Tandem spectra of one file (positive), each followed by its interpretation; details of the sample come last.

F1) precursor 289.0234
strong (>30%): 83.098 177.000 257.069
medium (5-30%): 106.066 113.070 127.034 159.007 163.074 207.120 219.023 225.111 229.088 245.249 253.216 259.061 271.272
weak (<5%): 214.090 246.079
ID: The ion is C7H15O8P2+. This scan alone may not settle the call. Much of the strong signal is not assigned to this ion. Retention 146 s.

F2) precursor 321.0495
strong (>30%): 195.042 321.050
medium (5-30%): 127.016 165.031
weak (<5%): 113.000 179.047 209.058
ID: Formula candidates: C8H19O9P2+, score 0.76; C14H15ClNaO5+, score 0.16. The first would be C8H18O9P2 as [M+H]+. If C8H19O9P2+: main product ions: 195.042 C6H12O5P+, 179.047 C6H12O4P+, 165.031 C5H10O4P+, 127.016 C2H8O4P+. Retention 132 s.

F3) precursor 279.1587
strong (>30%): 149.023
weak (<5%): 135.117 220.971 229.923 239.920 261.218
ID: C16H23O4+; most likely C16H22O4 as [M+H]+. No structure assigned. Class: Benzene and substituted derivatives. (p = 0.92). Retention 81 s.
Candidates for C16H22O4 [M+H]+, with the chance of each: Dibutyl phthalate, CCCCOC(=O)c1ccccc1C(=O)OCCCC (0.30); Diisobutyl phthalate, CC(C)COC(=O)c1ccccc1C(=O)OCC(C)C (0.08); MEHP, CCCCC(CC)COC(=O)c1ccccc1C(=O)O (0.05); Octyl hydrogen phthalate, CCCCCCCCOC(=O)c1ccccc1C(=O)O (0.05); none of these (0.52)
Fragment ions: 149.023 C8H5O3+

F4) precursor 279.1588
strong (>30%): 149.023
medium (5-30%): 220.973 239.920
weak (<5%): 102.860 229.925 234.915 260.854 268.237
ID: C16H23O4+; most likely C16H22O4 as [M+H]+. No structure assigned. Class: Benzene and substituted derivatives. This scan alone may not settle the call. (p = 0.89). Retention 70 s.
Candidates for C16H22O4 [M+H]+, with the chance of each: Dibutyl phthalate, CCCCOC(=O)c1ccccc1C(=O)OCCCC (0.30); Diisobutyl phthalate, CC(C)COC(=O)c1ccccc1C(=O)OCC(C)C (0.06); Octyl hydrogen phthalate, CCCCCCCCOC(=O)c1ccccc1C(=O)O (0.04); none of these (0.60)
Fragment ions: 149.023 C8H5O3+

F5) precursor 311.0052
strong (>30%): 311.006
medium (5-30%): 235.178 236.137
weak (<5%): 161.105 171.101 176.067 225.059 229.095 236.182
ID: Ion formula probably C7H14NaO8P2+. Another ion of the same compound would help confirm this. Retention 148 s.

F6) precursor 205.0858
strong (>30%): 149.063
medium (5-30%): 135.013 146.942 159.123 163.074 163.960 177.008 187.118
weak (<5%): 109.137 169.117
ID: Ion formula probably C12H13O3+. This scan alone may not settle the call. Much of the strong signal is not assigned to this ion. Retention 118 s.

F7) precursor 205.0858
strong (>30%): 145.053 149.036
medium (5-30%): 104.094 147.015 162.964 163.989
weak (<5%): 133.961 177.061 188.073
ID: Ion formula probably C12H13O3+. This scan alone may not settle the call. Much of the strong signal is not assigned to this ion. Retention 63 s.

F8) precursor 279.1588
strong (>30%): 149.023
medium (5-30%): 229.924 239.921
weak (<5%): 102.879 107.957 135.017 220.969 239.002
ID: C16H23O4+; most likely C16H22O4 as [M+H]+. No structure assigned. (p = 0.92). Retention 27 s.
Candidates for C16H22O4 [M+H]+, with the chance of each: Dibutyl phthalate, CCCCOC(=O)c1ccccc1C(=O)OCCCC (0.30); Diisobutyl phthalate, CC(C)COC(=O)c1ccccc1C(=O)OCC(C)C (0.08); MEHP, CCCCC(CC)COC(=O)c1ccccc1C(=O)O (0.05); Octyl hydrogen phthalate, CCCCCCCCOC(=O)c1ccccc1C(=O)O (0.05); none of these (0.52)
Fragment ions: 149.023 C8H5O3+

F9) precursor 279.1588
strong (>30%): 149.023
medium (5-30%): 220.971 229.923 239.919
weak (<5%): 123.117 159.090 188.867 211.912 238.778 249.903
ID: C16H23O4+; most likely C16H22O4 as [M+H]+. No structure assigned. Class: Benzene and substituted derivatives. This scan alone may not settle the call. (p = 0.79). Retention 38 s.
Fragment ions: 149.023 C8H5O3+

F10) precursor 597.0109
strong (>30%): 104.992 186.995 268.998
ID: Likely salt cluster ion: C14H21O14Na8+. (p = 0.94). Retention 152 s.

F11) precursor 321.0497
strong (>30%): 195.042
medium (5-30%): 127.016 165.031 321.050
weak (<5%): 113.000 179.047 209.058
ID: Formula candidates: C8H19O9P2+, score 0.55. The first would be C8H18O9P2 as [M+H]+. If C8H19O9P2+: main product ions: 195.042 C6H12O5P+, 165.031 C5H10O4P+, 127.016 C2H8O4P+. Retention 149 s.

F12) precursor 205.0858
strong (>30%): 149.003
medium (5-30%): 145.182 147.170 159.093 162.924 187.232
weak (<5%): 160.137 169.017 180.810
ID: Ion formula probably C12H13O3+. This scan alone may not settle the call. Much of the strong signal is not assigned to this ion. Retention 42 s.

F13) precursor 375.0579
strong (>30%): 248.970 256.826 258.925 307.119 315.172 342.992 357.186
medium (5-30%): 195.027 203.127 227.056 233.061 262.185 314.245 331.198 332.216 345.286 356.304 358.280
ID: Ion formula probably C9H22NaO10P2+. Another ion of the same compound would help confirm this. Retention 143 s.

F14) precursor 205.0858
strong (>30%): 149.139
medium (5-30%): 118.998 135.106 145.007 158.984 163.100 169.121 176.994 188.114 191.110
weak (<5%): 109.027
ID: Ion formula probably C12H13O3+. This scan alone may not settle the call. Much of the strong signal is not assigned to this ion. Retention 96 s.

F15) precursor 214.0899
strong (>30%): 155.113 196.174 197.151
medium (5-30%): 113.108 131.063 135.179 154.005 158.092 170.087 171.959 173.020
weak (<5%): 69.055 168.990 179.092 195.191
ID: No annotation. Retention 5 s.

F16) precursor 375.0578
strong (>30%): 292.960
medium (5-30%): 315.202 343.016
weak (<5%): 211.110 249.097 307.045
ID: Ion formula probably C9H22NaO10P2+. Another ion of the same compound would help confirm this. Much of the strong signal is not assigned to this ion. Retention 152 s.

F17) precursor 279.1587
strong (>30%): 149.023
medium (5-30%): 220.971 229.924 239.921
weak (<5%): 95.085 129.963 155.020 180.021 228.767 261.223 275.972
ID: C16H23O4+; most likely C16H22O4 as [M+H]+. No structure assigned. Class: Benzene and substituted derivatives. (p = 0.91). Retention 49 s.
Candidates for C16H22O4 [M+H]+, with the chance of each: Dibutyl phthalate, CCCCOC(=O)c1ccccc1C(=O)OCCCC (0.30); Diisobutyl phthalate, CC(C)COC(=O)c1ccccc1C(=O)OCC(C)C (0.08); MEHP, CCCCC(CC)COC(=O)c1ccccc1C(=O)O (0.05); Octyl hydrogen phthalate, CCCCCCCCOC(=O)c1ccccc1C(=O)O (0.05); none of these (0.52)
Fragment ions: 149.023 C8H5O3+

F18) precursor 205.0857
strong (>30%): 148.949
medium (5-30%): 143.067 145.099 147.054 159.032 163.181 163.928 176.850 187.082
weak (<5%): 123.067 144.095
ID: Ion formula probably C12H13O3+. This scan alone may not settle the call. Much of the strong signal is not assigned to this ion. Retention 85 s.

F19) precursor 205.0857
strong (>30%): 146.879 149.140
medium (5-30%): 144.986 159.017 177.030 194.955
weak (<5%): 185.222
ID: Ion formula probably C12H13O3+. This scan alone may not settle the call. Much of the strong signal is not assigned to this ion. Retention 53 s.

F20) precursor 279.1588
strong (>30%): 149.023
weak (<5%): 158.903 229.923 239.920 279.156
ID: C16H23O4+; most likely C16H22O4 as [M+H]+. No structure assigned. Class: Benzene and substituted derivatives. (p = 0.92). Retention 103 s.
Candidates for C16H22O4 [M+H]+, with the chance of each: Dibutyl phthalate, CCCCOC(=O)c1ccccc1C(=O)OCCCC (0.30); Diisobutyl phthalate, CC(C)COC(=O)c1ccccc1C(=O)OCC(C)C (0.08); MEHP, CCCCC(CC)COC(=O)c1ccccc1C(=O)O (0.05); Octyl hydrogen phthalate, CCCCCCCCOC(=O)c1ccccc1C(=O)O (0.05); none of these (0.52)
Fragment ions: 279.156 C16H23O4+ precursor; 149.023 C8H5O3+

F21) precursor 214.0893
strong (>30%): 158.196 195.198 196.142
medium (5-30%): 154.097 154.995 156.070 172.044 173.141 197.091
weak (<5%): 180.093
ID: Ion formula probably C10H16NO2S+. This scan alone may not settle the call. Much of the strong signal is not assigned to this ion. Retention 102 s.

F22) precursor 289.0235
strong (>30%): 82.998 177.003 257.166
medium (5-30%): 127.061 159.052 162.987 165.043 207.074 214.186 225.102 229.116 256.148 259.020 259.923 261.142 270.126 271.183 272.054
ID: The ion is C7H15O8P2+. This scan alone may not settle the call. Retention 136 s.

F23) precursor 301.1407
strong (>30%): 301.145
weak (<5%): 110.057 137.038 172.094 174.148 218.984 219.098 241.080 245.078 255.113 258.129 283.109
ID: Losses from the precursor: C4H8 to 245.078. Low-mass fragments fit 174.148 C9H20NO2+. Retention 154 s.

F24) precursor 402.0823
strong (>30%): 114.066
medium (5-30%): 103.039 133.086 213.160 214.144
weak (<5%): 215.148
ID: Low-mass fragments fit 133.086 C6H13O3+, 114.066 C4H8N3O+, 103.039 C4H7O3+. Retention 140 s.

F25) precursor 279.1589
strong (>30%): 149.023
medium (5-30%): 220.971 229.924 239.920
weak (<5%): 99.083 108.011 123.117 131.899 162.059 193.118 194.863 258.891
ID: C16H23O4+; most likely C16H22O4 as [M+H]+. No structure assigned. This scan alone may not settle the call. (p = 0.80). Retention 16 s.
Fragment ions: 149.023 C8H5O3+

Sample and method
Organism: Homo sapiens
Instrument: LTQ Velos ETD
Preparation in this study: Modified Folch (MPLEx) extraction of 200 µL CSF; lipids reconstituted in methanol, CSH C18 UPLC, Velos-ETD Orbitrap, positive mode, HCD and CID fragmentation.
This injection: material: cerebrospinal fluid; clinical group: reference population (no known metabolic disease); method: lipidomics LC-MS/MS positive mode
Dataset: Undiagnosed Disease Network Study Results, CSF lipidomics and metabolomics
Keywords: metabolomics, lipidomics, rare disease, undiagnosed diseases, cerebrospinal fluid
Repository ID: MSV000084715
